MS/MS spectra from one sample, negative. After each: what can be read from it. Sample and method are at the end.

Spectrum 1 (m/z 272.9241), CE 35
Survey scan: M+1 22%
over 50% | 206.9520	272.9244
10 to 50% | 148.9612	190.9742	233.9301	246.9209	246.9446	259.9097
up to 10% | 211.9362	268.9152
Likely inorganic or metal-containing ion. Estimated probability 0.80. RT = 19.1 min

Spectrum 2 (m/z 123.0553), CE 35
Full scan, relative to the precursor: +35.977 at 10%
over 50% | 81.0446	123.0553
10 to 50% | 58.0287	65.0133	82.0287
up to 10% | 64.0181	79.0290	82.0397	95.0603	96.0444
Losses from the precursor: C2H2O to 81.0446. Small ions: 96.0444 C5H6NO-, 82.0287 C4H4NO-, 81.0446 C4H5N2-. RT = 19.1 min

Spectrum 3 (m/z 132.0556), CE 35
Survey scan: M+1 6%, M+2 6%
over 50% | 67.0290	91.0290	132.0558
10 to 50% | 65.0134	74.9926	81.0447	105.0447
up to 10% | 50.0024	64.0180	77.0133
Losses from the precursor: HCN to 105.0447. Small ions: 105.0447 C6H5N2-, 91.0290 C5H3N2-, 64.0180 C4H2N-. RT = 19.1 min

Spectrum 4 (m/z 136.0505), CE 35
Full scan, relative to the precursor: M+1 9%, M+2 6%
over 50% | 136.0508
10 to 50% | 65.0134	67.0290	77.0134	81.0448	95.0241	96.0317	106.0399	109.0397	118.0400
Losses from the precursor: CH2O to 106.0399. Small ions: 118.0400 C6H4N3-, 109.0397 C5H5N2O-, 106.0399 C5H4N3-. RT = 19.1 min

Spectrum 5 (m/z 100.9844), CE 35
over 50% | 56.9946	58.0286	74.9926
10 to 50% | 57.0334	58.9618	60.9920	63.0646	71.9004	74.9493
Losses from the precursor: CO2 to 56.9946. The spectrum may be mixed. RT = 19.2 min

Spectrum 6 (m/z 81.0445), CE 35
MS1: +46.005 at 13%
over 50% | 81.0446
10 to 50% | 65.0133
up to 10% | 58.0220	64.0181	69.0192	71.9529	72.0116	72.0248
Losses from the precursor: NH3 to 64.0181. Small ions: 64.0181 C4H2N-. RT = 19.2 min

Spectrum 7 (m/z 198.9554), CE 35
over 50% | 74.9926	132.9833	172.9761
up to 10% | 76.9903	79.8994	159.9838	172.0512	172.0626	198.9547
Likely inorganic or metal-containing ion. Estimated probability 0.80. The spectrum may be mixed. RT = 19.2 min

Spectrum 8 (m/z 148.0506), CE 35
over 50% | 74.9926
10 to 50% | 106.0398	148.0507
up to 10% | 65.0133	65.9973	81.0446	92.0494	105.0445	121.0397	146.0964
Losses from the precursor: C2H2O to 106.0398. Small ions: 106.0398 C5H4N3-, 105.0445 C6H5N2-, 92.0494 C6H6N-. RT = 19.2 min

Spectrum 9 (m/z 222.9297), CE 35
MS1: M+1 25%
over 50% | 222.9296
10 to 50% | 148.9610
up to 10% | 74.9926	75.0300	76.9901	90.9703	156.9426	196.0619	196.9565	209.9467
Likely inorganic or metal-containing ion. Estimated probability 0.80. RT = 19.3 min

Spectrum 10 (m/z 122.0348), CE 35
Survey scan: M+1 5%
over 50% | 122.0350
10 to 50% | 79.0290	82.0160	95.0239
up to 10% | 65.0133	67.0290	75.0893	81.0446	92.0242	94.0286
Losses from the precursor: HCN to 95.0239, CH2O to 92.0242, HNCO to 79.0290. Small ions: 95.0239 C4H3N2O-, 79.0290 C4H3N2-, 67.0290 C3H3N2-. RT = 19.3 min

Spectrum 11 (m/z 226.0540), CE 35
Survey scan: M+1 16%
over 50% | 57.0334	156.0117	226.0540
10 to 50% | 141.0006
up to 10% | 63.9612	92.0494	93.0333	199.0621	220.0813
Small ions: 92.0494 C6H6N-, 57.0334 C3H5O-. RT = 19.3 min

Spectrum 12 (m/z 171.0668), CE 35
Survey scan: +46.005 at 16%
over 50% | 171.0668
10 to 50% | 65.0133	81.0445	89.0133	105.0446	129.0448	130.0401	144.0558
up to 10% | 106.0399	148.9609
Tentative composition C9H7N4-. The call may need more than this one scan. Estimated probability 0.64. RT = 19.3 min.
Candidates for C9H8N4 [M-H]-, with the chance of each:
  2-(2-phenylhydrazinyl)propanedinitrile, N#CC(C#N)NNc1ccccc1: 0.11
  CC(CC(C#N)C#N)C(C#N)C#N (in silico): 0.04
  2-ethylpropane-1,1,3,3-tetracarbonitrile, CCC(C(C#N)C#N)C(C#N)C#N: 0.03
  other: 0.82

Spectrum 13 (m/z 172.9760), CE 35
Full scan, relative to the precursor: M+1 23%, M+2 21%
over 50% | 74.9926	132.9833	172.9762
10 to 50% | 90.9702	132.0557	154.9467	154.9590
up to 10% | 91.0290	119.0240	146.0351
Unknown. RT = 19.3 min

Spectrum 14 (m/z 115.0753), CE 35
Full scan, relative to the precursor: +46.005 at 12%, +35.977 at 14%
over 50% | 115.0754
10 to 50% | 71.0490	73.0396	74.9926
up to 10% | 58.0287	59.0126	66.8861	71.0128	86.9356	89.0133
Small ions: 73.0396 C2H5N2O-, 71.0128 C3H3O2-, 59.0126 C2H3O2-. RT = 19.4 min

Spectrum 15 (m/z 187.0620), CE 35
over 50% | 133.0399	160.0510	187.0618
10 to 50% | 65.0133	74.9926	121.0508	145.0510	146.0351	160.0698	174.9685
Losses from the precursor: C2H2O to 145.0510. Small ions: 121.0508 C5H5N4-. RT = 19.4 min

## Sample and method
MS platform: Q Exactive
Preparation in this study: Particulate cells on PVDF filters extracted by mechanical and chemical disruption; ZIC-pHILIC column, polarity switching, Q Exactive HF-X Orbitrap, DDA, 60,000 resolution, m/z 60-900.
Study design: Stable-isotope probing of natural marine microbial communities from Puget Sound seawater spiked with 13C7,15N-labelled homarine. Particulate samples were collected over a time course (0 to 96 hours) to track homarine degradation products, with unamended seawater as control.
Run type: standard
Material: standard mix of compounds in water
Method: HILIC negative mode DDA
Sample: chromatography: HILIC; SeQuant ZIC- pHILIC (150 x 2.1mm,5um)
Title: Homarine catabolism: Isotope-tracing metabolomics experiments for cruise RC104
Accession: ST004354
